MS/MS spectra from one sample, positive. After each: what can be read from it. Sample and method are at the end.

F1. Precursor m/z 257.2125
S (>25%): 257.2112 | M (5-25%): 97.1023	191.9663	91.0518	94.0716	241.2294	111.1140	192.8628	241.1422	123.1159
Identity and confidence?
Tentative composition C15H29O3+. This scan alone may not settle the call. tR 5.8 min.

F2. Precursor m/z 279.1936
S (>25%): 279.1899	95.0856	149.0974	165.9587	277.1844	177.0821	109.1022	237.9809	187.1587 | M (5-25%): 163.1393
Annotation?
Fragments with one fitting formula: 109.1022 C8H13+, 95.0856 C7H11+. tR 5.8 min.

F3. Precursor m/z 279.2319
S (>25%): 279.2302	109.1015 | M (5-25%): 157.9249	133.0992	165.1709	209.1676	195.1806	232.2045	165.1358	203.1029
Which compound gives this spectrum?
Tentative composition C18H31O2+. tR 5.9 min.

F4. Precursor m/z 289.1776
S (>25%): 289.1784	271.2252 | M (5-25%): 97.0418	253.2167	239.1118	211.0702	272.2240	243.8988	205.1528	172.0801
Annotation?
Tentative composition C16H26NaO3+. Another ion of the same compound would help confirm this. tR 5.9 min.

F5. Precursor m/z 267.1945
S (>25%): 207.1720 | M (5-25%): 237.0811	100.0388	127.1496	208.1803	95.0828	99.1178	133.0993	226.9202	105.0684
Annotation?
Tentative composition C16H27O3+. This scan alone may not settle the call. Some main peaks are unassigned, so the spectrum may be mixed. tR 5.9 min.

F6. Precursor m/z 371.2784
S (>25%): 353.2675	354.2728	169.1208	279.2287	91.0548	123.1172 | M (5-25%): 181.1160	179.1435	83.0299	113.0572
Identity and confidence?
Tentative composition C21H39O5+. This scan alone may not settle the call. Some main peaks are unassigned, so the spectrum may be mixed. tR 5.9 min.

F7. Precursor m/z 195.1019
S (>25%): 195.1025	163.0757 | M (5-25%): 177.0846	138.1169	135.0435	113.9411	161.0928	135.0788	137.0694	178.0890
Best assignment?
C11H15O3+; most likely C11H14O3 as [M+H]+. No structure assigned. tR 6.0 min.

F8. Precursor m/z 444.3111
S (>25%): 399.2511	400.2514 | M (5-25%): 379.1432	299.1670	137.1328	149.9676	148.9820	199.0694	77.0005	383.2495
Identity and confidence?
Precursor loses C2H7N to 399.2511. Fragments with one fitting formula: 137.1328 C10H17+. tR 6.1 min.

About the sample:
Species: Homo sapiens
Instrument: maXis
This injection: material: saliva; clinical group: severe dental caries; dentition stage: Mixed; extract: methanol-water (4:1); method: C18 reverse phase, ESI positive, maXis
Project: Children Saliva
Keywords: Saliva Childhood Caries Health
